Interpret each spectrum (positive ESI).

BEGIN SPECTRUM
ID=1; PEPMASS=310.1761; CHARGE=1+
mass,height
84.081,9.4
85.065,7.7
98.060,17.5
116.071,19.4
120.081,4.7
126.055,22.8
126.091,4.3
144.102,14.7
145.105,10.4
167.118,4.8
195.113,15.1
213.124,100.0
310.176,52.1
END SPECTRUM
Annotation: [M+H]+ of C15H23N3O4; probably Pro-Pro-Pro, O=C(O)C1CCCN1C(=O)C1CCCN1C(=O)C1CCCN1 or a near isomer. Likely class: Polypeptides. Retention 0.7 min.
Structure candidates for C15H23N3O4 [M+H]+, most likely first: Pro-Pro-Pro, O=C(O)C1CCCN1C(=O)C1CCCN1C(=O)C1CCCN1: 0.75; none of these: 0.25
Assigned peaks: 310.176 precursor; 213.124 C10H17N2O3+ (C5H7NO lost); 195.113 C10H15N2O2+; 167.118 C9H15N2O+; 144.102 C7H14NO2+; 126.091 C7H12NO+; 126.055 C6H8NO2+; 120.081 C8H10N+; 116.071 C5H10NO2+; 98.060 C5H8NO+; 85.065 C5H9O+; 84.081 C5H10N+

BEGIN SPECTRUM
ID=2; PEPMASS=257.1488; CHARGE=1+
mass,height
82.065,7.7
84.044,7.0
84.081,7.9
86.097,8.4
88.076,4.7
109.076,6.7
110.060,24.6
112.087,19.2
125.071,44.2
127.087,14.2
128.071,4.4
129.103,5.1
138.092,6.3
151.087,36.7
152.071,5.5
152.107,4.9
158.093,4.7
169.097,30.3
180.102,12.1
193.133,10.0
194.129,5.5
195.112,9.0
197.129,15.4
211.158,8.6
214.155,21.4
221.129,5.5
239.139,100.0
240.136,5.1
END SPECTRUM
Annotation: Tentative composition C12H21N2O4+. Another ion of the same compound would help confirm this. Retention 0.7 min.
Assigned peaks: 239.139 C12H19N2O3+ (H2O lost); 221.129 C12H17N2O2+ (2 H2O lost); 197.129 C10H17N2O2+ (C2H4O2 lost); 193.133 C11H17N2O+ (CH2O2 + H2O lost); 180.102 C10H14NO2+ (C2H7NO2 lost); 169.097 C8H13N2O2+ (C4H8O2 lost); 152.107 C9H14NO+; 152.071 C8H10NO2+; 151.087 C8H11N2O+; 138.092 C8H12NO+; 129.103 C6H13N2O+; 128.071 C6H10NO2+; 127.087 C6H11N2O+; 125.071 C6H9N2O+; 110.060 C6H8NO+; 109.076 C6H9N2+; 88.076 C4H10NO+; 86.097 C5H12N+; 84.081 C5H10N+; 84.044 C4H6NO+; 82.065 C5H8N+

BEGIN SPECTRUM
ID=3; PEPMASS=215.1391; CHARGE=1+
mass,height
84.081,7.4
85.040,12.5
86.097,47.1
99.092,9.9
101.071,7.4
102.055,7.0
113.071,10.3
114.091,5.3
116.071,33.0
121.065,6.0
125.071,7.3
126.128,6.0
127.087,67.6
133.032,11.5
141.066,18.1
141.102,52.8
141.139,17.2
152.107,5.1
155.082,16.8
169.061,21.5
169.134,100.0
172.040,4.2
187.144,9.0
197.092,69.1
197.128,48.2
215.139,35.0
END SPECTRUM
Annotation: C10H19N2O3+; most likely C10H18N2O3 as [M+H]+. No structure assigned. Retention 0.7 min.
Structure candidates for C10H18N2O3 [M+H]+, most likely first: CC(C)CC1NC(=O)C(C(C)O)NC1=O: 0.17; 3-butan-2-yl-6-(1-hydroxyethyl)piperazine-2,5-dione, CCC(C)C1NC(=O)C(C(C)O)NC1=O (in silico): 0.06; none of these: 0.77
Assigned peaks: 215.139 precursor; 197.128 C10H17N2O2+ (H2O lost); 187.144 C9H19N2O2+ (CO lost); 169.134 C9H17N2O+ (CH2O2 lost); 155.082 C7H11N2O2+ (C3H8O lost); 152.107 C9H14NO+ (CH5NO2 lost); 141.139 C8H17N2+ (C2H2O3 lost); 141.102 C7H13N2O+ (C3H6O2 lost); 141.066 C6H9N2O2+ (C4H10O lost); 127.087 C6H11N2O+ (C4H8O2 lost); 126.128 C8H16N+ (C2H3NO3 lost); 125.071 C6H9N2O+ (C4H10O2 lost); 121.065 C8H9O+ (C2H10N2O2 lost); 116.071 C5H10NO2+ (C5H9NO lost); 114.091 C6H12NO+; 113.071 C5H9N2O+; 102.055 C4H8NO2+; 101.071 C4H9N2O+; 99.092 C5H11N2+; 86.097 C5H12N+; 85.040 C3H5N2O+; 84.081 C5H10N+

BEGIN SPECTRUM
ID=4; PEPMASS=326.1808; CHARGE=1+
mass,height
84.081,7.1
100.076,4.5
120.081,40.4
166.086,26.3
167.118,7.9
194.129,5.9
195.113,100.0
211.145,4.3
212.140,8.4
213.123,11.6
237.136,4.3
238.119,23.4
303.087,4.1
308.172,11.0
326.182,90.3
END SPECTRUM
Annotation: Tentative composition C14H24N5O4+. Retention 0.7 min.
Assigned peaks: 326.182 precursor; 308.172 C14H22N5O3+ (H2O lost); 238.119 C11H16N3O3+ (C3H8N2O lost); 237.136 C11H17N4O2+ (C3H7NO2 lost); 213.123 C10H17N2O3+; 212.140 C10H18N3O2+; 211.145 C11H19N2O2+; 195.113 C10H15N2O2+; 194.129 C10H16N3O+; 167.118 C9H15N2O+; 166.086 C9H12NO2+; 120.081 C8H10N+; 100.076 C5H10NO+; 84.081 C5H10N+

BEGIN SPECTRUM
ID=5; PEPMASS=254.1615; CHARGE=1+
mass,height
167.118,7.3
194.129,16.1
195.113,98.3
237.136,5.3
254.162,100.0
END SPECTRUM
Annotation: Tentatively Verpacamide A, NC(N)=NCCCC1NC(=O)C2CCCN2C1=O or a related isomer (C11H19N5O2, [M+H]+). Likely class: Carboxylic acids and derivatives. Retention 0.7 min.
Structure candidates for C11H19N5O2 [M+H]+, most likely first: Verpacamide A, NC(N)=NCCCC1NC(=O)C2CCCN2C1=O: 0.60; none of these: 0.40
Assigned peaks: 254.162 precursor; 237.136 C11H17N4O2+ (NH3 lost); 195.113 C10H15N2O2+ (CH5N3 lost); 194.129 C10H16N3O+ (CH4N2O lost); 167.118 C9H15N2O+ (C2H5N3O lost)

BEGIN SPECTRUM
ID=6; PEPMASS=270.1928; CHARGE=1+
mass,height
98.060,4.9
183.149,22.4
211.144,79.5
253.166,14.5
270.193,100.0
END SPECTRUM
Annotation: Tentatively cyclo(L-Leu-Arg), CC(C)CC1NC(=O)C(CCCNC(=N)N)NC1=O or a related isomer (C12H23N5O2, [M+H]+). Likely class: Carboxylic acids and derivatives. Retention 0.9 min.
Structure candidates for C12H23N5O2 [M+H]+, most likely first: cyclo(L-Leu-Arg), CC(C)CC1NC(=O)C(CCCNC(=N)N)NC1=O: 0.36; CCC(C)C1NC(=O)C(CCCNC(=N)N)NC1=O (in silico): 0.08; none of these: 0.56
Assigned peaks: 270.193 precursor; 253.166 C12H21N4O2+ (NH3 lost); 211.144 C11H19N2O2+ (CH5N3 lost); 183.149 C10H19N2O+ (C2H5N3O lost); 98.060 C5H8NO+

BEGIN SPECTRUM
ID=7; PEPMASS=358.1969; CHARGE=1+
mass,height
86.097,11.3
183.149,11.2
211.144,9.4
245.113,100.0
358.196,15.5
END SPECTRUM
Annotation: Tentatively Ile-Pro-Glu, CCC(C)C(N)C(=O)N1CCCC1C(=O)NC(CCC(=O)O)C(=O)O or a related isomer (C16H27N3O6, [M+H]+). Retention 1.0 min.
Structure candidates for C16H27N3O6 [M+H]+, most likely first: Ile-Pro-Glu, CCC(C)C(N)C(=O)N1CCCC1C(=O)NC(CCC(=O)O)C(=O)O: 0.23; Leu-Pro-Glu, CC(C)CC(N)C(=O)N1CCCC1C(=O)NC(CCC(=O)O)C(=O)O: 0.17; none of these: 0.60
Assigned peaks: 358.196 precursor; 245.113 C10H17N2O5+; 211.144 C11H19N2O2+; 183.149 C10H19N2O+; 86.097 C5H12N+

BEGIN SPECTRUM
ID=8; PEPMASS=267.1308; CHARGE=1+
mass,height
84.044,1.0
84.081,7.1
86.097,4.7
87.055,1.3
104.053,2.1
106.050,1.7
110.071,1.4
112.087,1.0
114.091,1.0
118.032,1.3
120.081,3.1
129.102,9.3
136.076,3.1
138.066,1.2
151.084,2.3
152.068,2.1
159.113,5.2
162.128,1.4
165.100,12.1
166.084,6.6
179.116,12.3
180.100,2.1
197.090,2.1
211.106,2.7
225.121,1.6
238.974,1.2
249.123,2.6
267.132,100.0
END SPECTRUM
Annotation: C11H20N2NaO4+; most likely C11H20N2O4 as [M+Na]+. No structure assigned. Likely class: Carboxylic acids and derivatives. Retention 1.0 min.
Assigned peaks: 267.132 precursor; 249.123 C11H18N2NaO3+ (H2O lost); 225.121 C9H18N2NaO3+ (C2H2O lost); 211.106 C8H16N2NaO3+ (C3H4O lost); 197.090 C7H14N2NaO3+ (C4H6O lost); 180.100 C8H15NNaO2+ (C3H5NO2 lost); 179.116 C8H16N2NaO+ (C3H4O3 lost); 166.084 C7H13NNaO2+; 165.100 C7H14N2NaO+; 159.113 C7H15N2O2+; 152.068 C6H11NNaO2+; 151.084 C6H12N2NaO+; 136.076 C8H10NO+; 129.102 C6H13N2O+; 120.081 C8H10N+; 114.091 C6H12NO+; 106.050 C3H8NO3+; 87.055 C3H7N2O+; 86.097 C5H12N+; 84.081 C5H10N+; 84.044 C4H6NO+

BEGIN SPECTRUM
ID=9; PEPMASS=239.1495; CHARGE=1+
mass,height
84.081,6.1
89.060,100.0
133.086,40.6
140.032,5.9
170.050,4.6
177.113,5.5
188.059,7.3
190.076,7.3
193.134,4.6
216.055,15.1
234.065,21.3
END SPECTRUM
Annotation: [M+H]+ of C10H22O6; probably pentaethylene glycol, OCCOCCOCCOCCOCCO or a near isomer. Likely class: Organooxygen compounds. Retention 1.0 min.
Structure candidates for C10H22O6 [M+H]+, most likely first: pentaethylene glycol, OCCOCCOCCOCCOCCO: 0.45; none of these: 0.55
Assigned peaks: 177.113 C8H17O4+ (C2H6O2 lost); 133.086 C6H13O3+; 89.060 C4H9O2+

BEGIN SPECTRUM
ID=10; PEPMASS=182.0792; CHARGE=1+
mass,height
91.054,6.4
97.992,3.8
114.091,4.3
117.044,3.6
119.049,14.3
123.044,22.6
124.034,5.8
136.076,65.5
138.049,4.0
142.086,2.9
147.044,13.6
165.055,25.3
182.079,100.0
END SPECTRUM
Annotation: Tentative composition C7H13NNaO3+. This scan alone may not settle the call. Retention 1.0 min.

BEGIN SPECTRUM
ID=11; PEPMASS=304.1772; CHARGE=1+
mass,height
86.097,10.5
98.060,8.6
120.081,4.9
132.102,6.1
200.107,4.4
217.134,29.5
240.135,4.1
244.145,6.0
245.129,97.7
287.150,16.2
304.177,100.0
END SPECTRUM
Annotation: [M+H]+ of C15H21N5O2; probably N=C(N)NCCCC1NC(=O)C(Cc2ccccc2)NC1=O or a near isomer. Likely class: Carboxylic acids and derivatives. Retention 1.0 min.
Structure candidates for C15H21N5O2 [M+H]+, most likely first: N=C(N)NCCCC1NC(=O)C(Cc2ccccc2)NC1=O: 0.72; none of these: 0.28
Assigned peaks: 304.177 precursor; 287.150 C15H19N4O2+ (NH3 lost); 245.129 C14H17N2O2+ (CH5N3 lost); 244.145 C14H18N3O+ (CH4N2O lost); 217.134 C13H17N2O+ (C2H5N3O lost); 200.107 C13H14NO+; 132.102 C6H14NO2+; 120.081 C8H10N+; 98.060 C5H8NO+; 86.097 C5H12N+

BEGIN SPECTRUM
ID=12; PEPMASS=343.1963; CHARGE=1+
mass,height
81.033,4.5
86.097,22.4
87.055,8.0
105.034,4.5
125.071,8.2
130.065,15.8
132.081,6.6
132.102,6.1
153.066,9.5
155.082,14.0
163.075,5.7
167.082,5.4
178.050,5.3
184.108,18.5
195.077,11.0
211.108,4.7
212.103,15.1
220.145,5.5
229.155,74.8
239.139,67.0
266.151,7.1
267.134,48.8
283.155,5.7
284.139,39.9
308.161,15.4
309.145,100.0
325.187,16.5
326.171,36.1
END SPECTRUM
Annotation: Formula candidates: C15H27N4O5+ (score 0.75, explains 83%). If right, neutral C15H26N4O5, [M+H]+. Under C15H27N4O5+: fragments: 326.171 C15H24N3O5+, 325.187 C15H25N4O4+, 308.161 C15H22N3O4+, 267.134 C13H19N2O4+, 266.151 C13H20N3O3+, 239.139 C12H19N2O3+, 229.155 C11H21N2O3+, 220.145 C12H18N3O+, 212.103 C9H14N3O3+, 211.108 C10H15N2O3+, 195.077 C9H11N2O3+, 184.108 C8H14N3O2+, 178.050 C9H8NO3+, 167.082 C8H11N2O2+, 163.075 C10H11O2+, 155.082 C7H11N2O2+, 153.066 C7H9N2O2+, 132.102 C6H14NO2+, 132.081 C9H10N+, 130.065 C9H8N+, 125.071 C6H9N2O+, 105.034 C7H5O+, 87.055 C3H7N2O+, 86.097 C5H12N+, 81.033 C5H5O+. Mass differences fit NH3 to 326.171. Retention 1.1 min.

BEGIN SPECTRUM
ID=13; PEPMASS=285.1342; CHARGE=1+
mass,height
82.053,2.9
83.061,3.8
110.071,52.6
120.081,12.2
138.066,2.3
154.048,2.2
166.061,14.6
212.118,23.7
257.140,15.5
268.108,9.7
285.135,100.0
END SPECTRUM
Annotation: [M+H]+ of C15H16N4O2; probably CYCLO(-HIS-PHE), O=C1NC(Cc2cnc[nH]2)C(=O)NC1Cc1ccccc1 or a near isomer. Likely class: Carboxylic acids and derivatives. Retention 1.1 min.
Structure candidates, most likely first: CYCLO(-HIS-PHE), O=C1NC(Cc2cnc[nH]2)C(=O)NC1Cc1ccccc1 as [M+H]+: 0.71; Phe-his, NC(Cc1ccccc1)C(=O)NC(Cc1cnc[nH]1)C(=O)O as [M+H-H2O]+: 0.09; none of these: 0.20
Assigned peaks: 285.135 precursor; 268.108 C15H14N3O2+ (NH3 lost); 257.140 C14H17N4O+ (CO lost); 212.118 C13H14N3+ (C2H3NO2 lost); 166.061 C7H8N3O2+; 138.066 C6H8N3O+; 120.081 C8H10N+; 110.071 C5H8N3+; 83.061 C4H7N2+

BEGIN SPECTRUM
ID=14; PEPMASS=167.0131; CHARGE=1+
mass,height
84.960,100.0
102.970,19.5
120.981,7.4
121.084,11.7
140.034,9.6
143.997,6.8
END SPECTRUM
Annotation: Reads as calcium adduct ion (CaC5H7N2O2+). Retention 1.3 min.

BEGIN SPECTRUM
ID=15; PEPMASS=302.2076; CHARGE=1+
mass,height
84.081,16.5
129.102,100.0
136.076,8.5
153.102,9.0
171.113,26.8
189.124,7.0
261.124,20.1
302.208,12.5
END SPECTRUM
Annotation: C14H28N3O4+; most likely C14H27N3O4 as [M+H]+. No structure assigned. Likely class: Carboxylic acids and derivatives. Retention 1.4 min.
Structure candidates for C14H27N3O4 [M+H]+, most likely first: CC(=O)NC(CCCCN)C(=O)NC(CC(C)C)C(=O)O (in silico): 0.08; CCC(C)C(NC(=O)C(CCCCN)NC(C)=O)C(=O)O (in silico): 0.03; none of these: 0.89
Assigned peaks: 302.208 precursor; 189.124 C8H17N2O3+; 171.113 C8H15N2O2+; 153.102 C8H13N2O+; 136.076 C8H10NO+; 129.102 C6H13N2O+; 84.081 C5H10N+

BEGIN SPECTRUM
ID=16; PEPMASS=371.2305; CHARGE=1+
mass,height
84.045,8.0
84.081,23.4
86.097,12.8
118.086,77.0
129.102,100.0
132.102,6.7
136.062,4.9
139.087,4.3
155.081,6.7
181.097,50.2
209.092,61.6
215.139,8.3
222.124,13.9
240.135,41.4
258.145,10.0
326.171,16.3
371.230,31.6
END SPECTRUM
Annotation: Tentative composition C17H31N4O5+. Retention 1.6 min.
Assigned peaks: 371.230 precursor; 326.171 C15H24N3O5+ (C2H7N lost); 258.145 C11H20N3O4+; 240.135 C11H18N3O3+; 222.124 C11H16N3O2+; 215.139 C10H19N2O3+; 209.092 C10H13N2O3+; 181.097 C9H13N2O2+; 155.081 C7H11N2O2+; 139.087 C7H11N2O+; 132.102 C6H14NO2+; 129.102 C6H13N2O+; 118.086 C5H12NO2+; 86.097 C5H12N+; 84.081 C5H10N+; 84.045 C4H6NO+

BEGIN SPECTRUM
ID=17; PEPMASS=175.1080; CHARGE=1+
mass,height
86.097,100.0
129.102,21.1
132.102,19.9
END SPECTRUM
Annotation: Tentatively 2-(carbamoylamino)-3-methylpentanoic acid, CCC(C)C(NC(N)=O)C(=O)O or a related isomer (C7H14N2O3, [M+H]+). Likely class: Carboxylic acids and derivatives. Retention 1.6 min.
Structure candidates for C7H14N2O3 [M+H]+, most likely first: 2-(carbamoylamino)-3-methylpentanoic acid, CCC(C)C(NC(N)=O)C(=O)O: 0.40; CC(C)CC(NC(N)=O)C(=O)O: 0.04; none of these: 0.56
Assigned peaks: 132.102 C6H14NO2+ (HNCO lost); 129.102 C6H13N2O+ (CH2O2 lost); 86.097 C5H12N+ (C2H3NO3 lost)

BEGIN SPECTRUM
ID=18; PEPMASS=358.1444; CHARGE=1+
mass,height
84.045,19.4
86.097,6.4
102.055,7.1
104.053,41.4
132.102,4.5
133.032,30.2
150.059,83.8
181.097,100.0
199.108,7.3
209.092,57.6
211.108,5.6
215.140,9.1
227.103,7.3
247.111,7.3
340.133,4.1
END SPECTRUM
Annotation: Tentative composition C15H24N3O5S+. Retention 1.7 min.
Assigned peaks: 340.133 C15H22N3O4S+ (H2O lost); 247.111 C10H19N2O3S+; 227.103 C10H15N2O4+; 215.140 C10H19N2O3+; 211.108 C10H15N2O3+; 209.092 C10H13N2O3+; 199.108 C9H15N2O3+; 181.097 C9H13N2O2+; 150.059 C5H12NO2S+; 133.032 C5H9O2S+; 132.102 C6H14NO2+; 104.053 C4H10NS+; 102.055 C4H8NO2+; 86.097 C5H12N+; 84.045 C4H6NO+

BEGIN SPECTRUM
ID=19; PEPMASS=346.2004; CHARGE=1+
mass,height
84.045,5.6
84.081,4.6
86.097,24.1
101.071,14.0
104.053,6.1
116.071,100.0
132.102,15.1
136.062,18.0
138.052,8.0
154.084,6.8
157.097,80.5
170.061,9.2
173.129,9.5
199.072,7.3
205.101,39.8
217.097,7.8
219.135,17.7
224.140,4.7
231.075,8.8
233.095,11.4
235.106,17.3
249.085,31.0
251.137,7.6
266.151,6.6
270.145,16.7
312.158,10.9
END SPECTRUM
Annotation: Fragments with one fitting formula: 157.097 C7H13N2O2+, 132.102 C6H14NO2+, 116.071 C5H10NO2+, 101.071 C4H9N2O+, 86.097 C5H12N+, 84.045 C4H6NO+. Retention 1.7 min.

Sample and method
Source: Bacillus subtilis
Mass spectrometer: Q Exactive
Study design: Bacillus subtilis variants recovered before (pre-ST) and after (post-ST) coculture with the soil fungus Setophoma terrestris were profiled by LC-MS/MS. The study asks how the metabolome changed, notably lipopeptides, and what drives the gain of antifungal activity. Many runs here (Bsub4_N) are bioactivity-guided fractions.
Data set: Bacillus-Fungus interaction IV
MassIVE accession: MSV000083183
